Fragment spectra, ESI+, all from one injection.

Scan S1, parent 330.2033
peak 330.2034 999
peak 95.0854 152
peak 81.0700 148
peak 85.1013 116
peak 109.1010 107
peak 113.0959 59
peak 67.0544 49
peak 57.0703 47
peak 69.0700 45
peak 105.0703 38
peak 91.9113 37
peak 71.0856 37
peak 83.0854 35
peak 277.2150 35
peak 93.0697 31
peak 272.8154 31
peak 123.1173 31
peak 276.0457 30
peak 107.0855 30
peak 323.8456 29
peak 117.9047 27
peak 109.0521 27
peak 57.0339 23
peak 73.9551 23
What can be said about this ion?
Likely formula C18H29NO3 ([M+Na]+, ion C18H29NNaO3+). Another ion of the same compound would help confirm this. Estimated probability 0.88. Eluted at 6.1 min.
Fragment ions: 57.0339: C3H5O+; 57.0703: C4H9+; 67.0544: C5H7+; 69.0700: C5H9+; 71.0856: C5H11+; 81.0700: C6H9+; 83.0854: C6H11+; 85.1013: C6H13+; 93.0697: C7H9+; 95.0854: C7H11+; 105.0703: C8H9+; 107.0855: C8H11+; 109.0521: C6H7NO+•; 109.1010: C8H13+; 113.0959: C7H13O+; 123.1173: C9H15+; 277.2150: C18H29O2+ loss of NNaO; 330.2034: precursor

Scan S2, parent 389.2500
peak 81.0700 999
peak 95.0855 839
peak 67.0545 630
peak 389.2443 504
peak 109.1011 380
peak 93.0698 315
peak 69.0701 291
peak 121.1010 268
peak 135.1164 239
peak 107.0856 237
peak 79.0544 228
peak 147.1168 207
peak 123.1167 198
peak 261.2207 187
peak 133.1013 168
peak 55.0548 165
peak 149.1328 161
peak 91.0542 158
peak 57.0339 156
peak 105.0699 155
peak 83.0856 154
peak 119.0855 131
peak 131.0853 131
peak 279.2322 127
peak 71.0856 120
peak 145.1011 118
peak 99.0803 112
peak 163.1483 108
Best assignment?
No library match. Candidate ion formulas, none certain: C24H37O2S+ (score 0.14, explains 100%); C18H38NaO7+ (score 0.10, explains 96%). Fragments with one fitting formula: 163.1483 C12H19+, 149.1328 C11H17+, 147.1168 C11H15+, 145.1011 C11H13+, 135.1164 C10H15+, 133.1013 C10H13+, 131.0853 C10H11+, 123.1167 C9H15+, 121.1010 C9H13+, 119.0855 C9H11+, 109.1011 C8H13+, 107.0856 C8H11+, 105.0699 C8H9+, 99.0803 C6H11O+, 95.0855 C7H11+, 93.0698 C7H9+, 91.0542 C7H7+, 83.0856 C6H11+, 81.0700 C6H9+, 79.0544 C6H7+, 71.0856 C5H11+, 69.0701 C5H9+, 67.0545 C5H7+, 57.0339 C3H5O+, 55.0548 C4H7+. Often a marker: 91.0542 (benzyl or tropylium); isomers are possible. Eluted at 6.2 min.

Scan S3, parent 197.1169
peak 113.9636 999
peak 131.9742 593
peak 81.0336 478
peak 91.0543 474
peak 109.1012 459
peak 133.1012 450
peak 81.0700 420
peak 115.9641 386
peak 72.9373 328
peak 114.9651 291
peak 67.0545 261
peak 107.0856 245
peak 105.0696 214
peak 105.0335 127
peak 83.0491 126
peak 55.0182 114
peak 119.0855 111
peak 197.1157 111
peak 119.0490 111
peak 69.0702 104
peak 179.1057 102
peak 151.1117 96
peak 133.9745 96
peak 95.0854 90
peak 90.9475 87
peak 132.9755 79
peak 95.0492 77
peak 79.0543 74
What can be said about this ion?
Ion formula C11H17O3+; adduct and structure open. Estimated probability 1.00. Eluted at 5.8 min.
Ranked candidates for C11H16O3 [M+H]+: 7-(furan-2-yl)heptanoic acid, O=C(O)CCCCCCc1ccco1 (in silico), p=0.12; other, p=0.88
Fragment ions: 55.0182: C3H3O+; 67.0545: C5H7+; 69.0702: C5H9+; 79.0543: C6H7+; 81.0336: C5H5O+; 81.0700: C6H9+; 83.0491: C5H7O+; 91.0543: C7H7+; 95.0492: C6H7O+; 95.0854: C7H11+; 105.0335: C7H5O+ loss of C4H12O2; 105.0696: C8H9+ loss of C3H8O3; 107.0856: C8H11+ loss of C3H6O3; 109.1012: C8H13+ loss of C3H4O3; 119.0490: C8H7O+ loss of C3H10O2; 119.0855: C9H11+ loss of C2H6O3; 133.1012: C10H13+ loss of CH2O2 + H2O; 151.1117: C10H15O+ loss of CH2O2; 179.1057: C11H15O2+ loss of H2O; 197.1157: precursor

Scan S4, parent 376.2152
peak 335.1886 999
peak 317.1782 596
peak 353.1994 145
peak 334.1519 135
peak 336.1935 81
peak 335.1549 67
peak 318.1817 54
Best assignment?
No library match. Candidate ion formulas, none certain: C18H34NO5S+ (score 0.73, explains 46%). The first would be C18H33NO5S as [M+H]+. If C18H34NO5S+: fragment formulas: 335.1886 C16H31O5S+, 317.1782 C16H29O4S+. Eluted at 6.3 min.

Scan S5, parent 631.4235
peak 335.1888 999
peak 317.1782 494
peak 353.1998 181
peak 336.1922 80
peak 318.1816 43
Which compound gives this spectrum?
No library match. Candidate ion formulas, none certain: C34H65O6P2+ (score 0.23, explains 100%). Eluted at 6.4 min.

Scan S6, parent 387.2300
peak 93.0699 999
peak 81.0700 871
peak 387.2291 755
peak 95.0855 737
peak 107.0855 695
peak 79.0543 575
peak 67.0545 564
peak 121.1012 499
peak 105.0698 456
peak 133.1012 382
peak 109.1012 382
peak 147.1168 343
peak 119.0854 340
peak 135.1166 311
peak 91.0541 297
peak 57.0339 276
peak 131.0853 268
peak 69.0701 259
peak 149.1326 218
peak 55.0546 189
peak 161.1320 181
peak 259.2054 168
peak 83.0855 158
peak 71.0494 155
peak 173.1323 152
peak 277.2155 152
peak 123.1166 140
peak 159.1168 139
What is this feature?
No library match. Candidate ion formulas, none certain: C27H31O2+ (score 0.35, explains 100%). Fragments with one fitting formula: 173.1323 C13H17+, 161.1320 C12H17+, 159.1168 C12H15+, 149.1326 C11H17+, 147.1168 C11H15+, 135.1166 C10H15+, 133.1012 C10H13+, 131.0853 C10H11+, 123.1166 C9H15+, 121.1012 C9H13+, 119.0854 C9H11+, 109.1012 C8H13+, 107.0855 C8H11+, 105.0698 C8H9+, 95.0855 C7H11+, 93.0699 C7H9+, 91.0541 C7H7+, 83.0855 C6H11+, 81.0700 C6H9+, 79.0543 C6H7+, 71.0494 C4H7O+, 69.0701 C5H9+, 67.0545 C5H7+, 57.0339 C3H5O+, 55.0546 C4H7+. Often a marker: 91.0541 (benzyl or tropylium); isomers are possible. Eluted at 5.9 min.

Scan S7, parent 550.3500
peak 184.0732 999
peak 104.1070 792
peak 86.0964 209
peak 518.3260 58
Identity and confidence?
A weak lead: LPC 19:2;O, C27H52NO8P, [M+H]+. Estimated probability 0.62. Eluted at 5.7 min.
Fragment ions: 86.0964: C5H12N+; 104.1070: C5H14NO+; 184.0732: C5H15NO4P+; 518.3260: C26H49NO7P+ loss of CH4O

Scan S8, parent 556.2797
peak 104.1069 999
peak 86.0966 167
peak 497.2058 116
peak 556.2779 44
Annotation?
Probably LPC 18:3, C26H48NO7P, as [M+K]+. Estimated probability 0.73. Eluted at 5.8 min.
Fragment ions: 86.0966: C5H12N+; 104.1069: C5H14NO+; 497.2058: C23H39KO7P+ loss of C3H9N; 556.2779: precursor

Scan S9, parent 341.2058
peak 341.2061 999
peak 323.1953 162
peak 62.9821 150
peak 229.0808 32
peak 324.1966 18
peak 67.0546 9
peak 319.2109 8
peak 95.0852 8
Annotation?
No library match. No formula scored well. Precursor loses H2O to 323.1953. Fragments with one fitting formula: 67.0546 C5H7+. Eluted at 6.3 min.

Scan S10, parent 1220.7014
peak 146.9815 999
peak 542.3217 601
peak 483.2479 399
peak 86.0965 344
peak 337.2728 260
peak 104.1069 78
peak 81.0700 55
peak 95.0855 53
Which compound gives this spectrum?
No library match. No formula scored well. Fragments with one fitting formula: 104.1069 C5H14NO+, 95.0855 C7H11+, 86.0965 C5H12N+, 81.0700 C6H9+. Eluted at 6.0 min.

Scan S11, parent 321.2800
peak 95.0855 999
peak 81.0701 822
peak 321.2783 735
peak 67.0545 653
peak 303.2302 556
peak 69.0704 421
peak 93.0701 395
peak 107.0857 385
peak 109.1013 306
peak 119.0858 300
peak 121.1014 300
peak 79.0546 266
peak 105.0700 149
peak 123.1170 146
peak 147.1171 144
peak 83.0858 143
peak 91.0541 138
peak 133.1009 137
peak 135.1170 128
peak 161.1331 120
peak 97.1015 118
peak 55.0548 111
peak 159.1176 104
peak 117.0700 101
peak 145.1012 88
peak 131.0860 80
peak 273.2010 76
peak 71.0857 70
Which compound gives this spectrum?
A weak lead: FA 20:2;O methyl ester, C21H38O3, [M+H-H2O]+. Estimated probability 0.81. Eluted at 6.0 min.
Fragment ions: 55.0548: C4H7+; 67.0545: C5H7+; 69.0704: C5H9+; 71.0857: C5H11+; 79.0546: C6H7+; 81.0701: C6H9+; 83.0858: C6H11+; 91.0541: C7H7+; 93.0701: C7H9+; 95.0855: C7H11+; 97.1015: C7H13+; 105.0700: C8H9+; 107.0857: C8H11+; 109.1013: C8H13+; 117.0700: C9H9+; 119.0858: C9H11+; 121.1014: C9H13+; 123.1170: C9H15+; 131.0860: C10H11+; 133.1009: C10H13+; 135.1170: C10H15+; 145.1012: C11H13+; 147.1171: C11H15+; 159.1176: C12H15+; 161.1331: C12H17+; 321.2783: precursor

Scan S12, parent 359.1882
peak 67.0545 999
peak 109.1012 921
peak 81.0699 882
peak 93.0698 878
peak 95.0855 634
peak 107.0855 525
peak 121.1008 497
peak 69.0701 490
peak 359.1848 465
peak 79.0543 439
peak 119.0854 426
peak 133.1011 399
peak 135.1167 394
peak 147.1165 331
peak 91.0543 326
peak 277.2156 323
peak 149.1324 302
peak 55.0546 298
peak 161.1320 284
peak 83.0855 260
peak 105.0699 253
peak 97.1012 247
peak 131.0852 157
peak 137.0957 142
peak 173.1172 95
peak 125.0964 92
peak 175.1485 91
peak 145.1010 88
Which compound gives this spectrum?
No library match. Candidate ion formulas, none certain: C18H31O5S+ (score 0.43, explains 100%); C21H28ClN2O+ (score 0.17, explains 96%). Fragments with one fitting formula: 173.1172 C9H17O3+, 161.1320 C12H17+, 149.1324 C11H17+, 147.1165 C11H15+, 145.1010 C11H13+, 137.0957 C9H13O+, 135.1167 C10H15+, 133.1011 C10H13+, 131.0852 C10H11+, 125.0964 C8H13O+, 121.1008 C9H13+, 119.0854 C9H11+, 109.1012 C8H13+, 107.0855 C8H11+, 105.0699 C8H9+, 97.1012 C7H13+, 95.0855 C7H11+, 93.0698 C7H9+, 91.0543 C7H7+, 83.0855 C6H11+, 81.0699 C6H9+, 79.0543 C6H7+, 69.0701 C5H9+, 67.0545 C5H7+, 55.0546 C4H7+. Often a marker: 91.0543 (benzyl or tropylium); isomers are possible. Eluted at 5.9 min.

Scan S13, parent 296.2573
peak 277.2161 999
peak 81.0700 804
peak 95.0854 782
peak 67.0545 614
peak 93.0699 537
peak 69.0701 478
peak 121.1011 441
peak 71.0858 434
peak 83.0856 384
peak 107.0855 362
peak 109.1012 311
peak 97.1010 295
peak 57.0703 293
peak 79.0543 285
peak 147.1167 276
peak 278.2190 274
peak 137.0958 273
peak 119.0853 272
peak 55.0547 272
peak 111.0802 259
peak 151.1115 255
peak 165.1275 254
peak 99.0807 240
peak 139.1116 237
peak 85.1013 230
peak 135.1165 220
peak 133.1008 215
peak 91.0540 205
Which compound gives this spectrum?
Ion formula C18H34NO2+; adduct and structure open. Estimated probability 1.00. Eluted at 6.3 min.
Fragment ions: 55.0547: C4H7+; 57.0703: C4H9+; 67.0545: C5H7+; 69.0701: C5H9+; 71.0858: C5H11+; 79.0543: C6H7+; 81.0700: C6H9+; 83.0856: C6H11+; 85.1013: C6H13+; 91.0540: C7H7+; 93.0699: C7H9+; 95.0854: C7H11+; 97.1010: C7H13+; 99.0807: C6H11O+; 107.0855: C8H11+; 109.1012: C8H13+; 111.0802: C7H11O+; 119.0853: C9H11+; 121.1011: C9H13+; 133.1008: C10H13+; 135.1165: C10H15+; 137.0958: C9H13O+; 139.1116: C9H15O+; 147.1167: C11H15+; 151.1115: C10H15O+; 165.1275: C11H17O+

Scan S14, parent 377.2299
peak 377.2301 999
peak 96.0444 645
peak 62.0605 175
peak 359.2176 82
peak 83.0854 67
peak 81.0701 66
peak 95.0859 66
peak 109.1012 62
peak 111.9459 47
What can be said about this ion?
Tentative composition C20H34NaO5+. Another ion of the same compound would help confirm this. Eluted at 5.8 min.

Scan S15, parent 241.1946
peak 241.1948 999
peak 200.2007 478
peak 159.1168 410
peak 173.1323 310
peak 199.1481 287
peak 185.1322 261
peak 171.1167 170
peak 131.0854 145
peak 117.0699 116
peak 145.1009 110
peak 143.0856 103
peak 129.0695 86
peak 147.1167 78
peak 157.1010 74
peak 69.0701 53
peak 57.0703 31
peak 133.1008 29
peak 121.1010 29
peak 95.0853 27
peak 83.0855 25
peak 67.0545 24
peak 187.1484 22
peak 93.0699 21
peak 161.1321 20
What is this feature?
Ion formula C18H25+; adduct and structure open. Estimated probability 0.99. Eluted at 6.0 min.
Fragment ions: 57.0703: C4H9+; 67.0545: C5H7+; 69.0701: C5H9+; 83.0855: C6H11+; 93.0699: C7H9+; 95.0853: C7H11+; 117.0699: C9H9+; 121.1010: C9H13+; 129.0695: C10H9+; 131.0854: C10H11+; 133.1008: C10H13+; 143.0856: C11H11+ loss of C7H14; 145.1009: C11H13+ loss of C7H12; 147.1167: C11H15+ loss of C7H10; 157.1010: C12H13+ loss of C6H12; 159.1168: C12H15+ loss of C6H10; 161.1321: C12H17+ loss of C6H8; 171.1167: C13H15+ loss of C5H10; 173.1323: C13H17+ loss of C5H8; 185.1322: C14H17+ loss of C4H8; 187.1484: C14H19+ loss of C4H6; 199.1481: C15H19+ loss of C3H6; 241.1948: precursor

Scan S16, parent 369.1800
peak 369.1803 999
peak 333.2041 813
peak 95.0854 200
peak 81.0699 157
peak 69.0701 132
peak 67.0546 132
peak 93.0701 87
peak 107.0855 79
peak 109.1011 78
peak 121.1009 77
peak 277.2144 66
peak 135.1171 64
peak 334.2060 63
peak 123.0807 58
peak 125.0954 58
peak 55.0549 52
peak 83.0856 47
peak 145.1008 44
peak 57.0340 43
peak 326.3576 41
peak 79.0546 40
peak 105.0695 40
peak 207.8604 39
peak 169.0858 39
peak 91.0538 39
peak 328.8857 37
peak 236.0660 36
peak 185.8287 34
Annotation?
Likely formula C18H31ClO4 ([M+Na]+, ion C18H31ClNaO4+). A better scan would help confirm this. Estimated probability 0.71. Eluted at 5.8 min.
Fragment ions: 55.0549: C4H7+; 57.0340: C3H5O+; 67.0546: C5H7+; 69.0701: C5H9+; 79.0546: C6H7+; 81.0699: C6H9+; 83.0856: C6H11+; 91.0538: C7H7+; 93.0701: C7H9+; 95.0854: C7H11+; 105.0695: C8H9+; 107.0855: C8H11+; 109.1011: C8H13+; 121.1009: C9H13+; 123.0807: C8H11O+; 125.0954: C8H13O+; 135.1171: C10H15+; 145.1008: C11H13+; 169.0858: C9H13O3+; 277.2144: C16H30NaO2+ loss of C2HClO2; 333.2041: C18H30NaO4+ loss of HCl; 369.1803: precursor

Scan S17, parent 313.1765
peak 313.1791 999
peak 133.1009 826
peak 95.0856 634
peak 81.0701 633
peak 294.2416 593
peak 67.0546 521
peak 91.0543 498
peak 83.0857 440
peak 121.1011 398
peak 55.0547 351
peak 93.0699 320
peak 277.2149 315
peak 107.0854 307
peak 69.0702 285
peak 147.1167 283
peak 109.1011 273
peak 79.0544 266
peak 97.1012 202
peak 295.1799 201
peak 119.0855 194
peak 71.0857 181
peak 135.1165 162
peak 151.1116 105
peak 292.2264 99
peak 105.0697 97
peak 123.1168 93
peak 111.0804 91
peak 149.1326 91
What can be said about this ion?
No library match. Candidate ion formulas, none certain: C13H30O6P+ (score 0.11, explains 85%). Fragments with one fitting formula: 151.1116 C10H15O+, 149.1326 C11H17+, 147.1167 C11H15+, 135.1165 C10H15+, 133.1009 C10H13+, 123.1168 C9H15+, 121.1011 C9H13+, 119.0855 C9H11+, 111.0804 C7H11O+, 109.1011 C8H13+, 107.0854 C8H11+, 105.0697 C8H9+, 97.1012 C7H13+, 95.0856 C7H11+, 93.0699 C7H9+, 91.0543 C7H7+, 83.0857 C6H11+, 81.0701 C6H9+, 79.0544 C6H7+, 71.0857 C5H11+, 69.0702 C5H9+, 67.0546 C5H7+, 55.0547 C4H7+. Often a marker: 91.0543 (benzyl or tropylium); isomers are possible. Eluted at 5.7 min.

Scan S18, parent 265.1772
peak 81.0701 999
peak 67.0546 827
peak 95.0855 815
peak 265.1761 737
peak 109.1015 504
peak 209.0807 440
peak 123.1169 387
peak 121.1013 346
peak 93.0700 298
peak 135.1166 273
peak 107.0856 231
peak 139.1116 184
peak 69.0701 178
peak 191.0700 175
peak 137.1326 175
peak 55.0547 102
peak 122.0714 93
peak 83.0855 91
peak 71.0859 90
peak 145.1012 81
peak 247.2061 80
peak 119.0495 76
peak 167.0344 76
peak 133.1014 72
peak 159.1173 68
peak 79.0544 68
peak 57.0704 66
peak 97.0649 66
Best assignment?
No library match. Candidate ion formulas, none certain: C12H21N6O+ (score 0.09, explains 87%). Fragments with one fitting formula: 139.1116 C9H15O+, 137.1326 C10H17+, 123.1169 C9H15+, 122.0714 C6H8N3+, 109.1015 C8H13+, 97.0649 C6H9O+, 95.0855 C7H11+, 83.0855 C6H11+, 81.0701 C6H9+, 71.0859 C5H11+, 69.0701 C5H9+, 67.0546 C5H7+, 57.0704 C4H9+, 55.0547 C4H7+. Eluted at 5.7 min.

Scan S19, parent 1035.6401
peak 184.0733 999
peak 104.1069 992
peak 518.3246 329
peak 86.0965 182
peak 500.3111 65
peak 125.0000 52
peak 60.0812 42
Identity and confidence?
Probably LPC 18:3, C26H48NO7P, as [2M+H]+. Another ion of the same compound would help confirm this. Estimated probability 0.82. Eluted at 5.7 min.
Fragment ions: 60.0812: C3H10N+; 86.0965: C5H12N+; 104.1069: C5H14NO+; 125.0000: C2H6O4P+; 184.0733: C5H15NO4P+

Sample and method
Source given for the study: C57BL/6N
Acquired on: Q Exactive
Preparation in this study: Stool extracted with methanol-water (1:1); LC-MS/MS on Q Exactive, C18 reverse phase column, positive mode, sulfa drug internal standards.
Material: control food
Extract: methanol-water (1:1)
Time: post stress
Method: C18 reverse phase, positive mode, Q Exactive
Latitude and longitude as deposited: 42.06 N, 87.67 W
Data set: ONR Primary - Stool
Tags: sleep, GNPS, ONR, Stool, Metabolomics
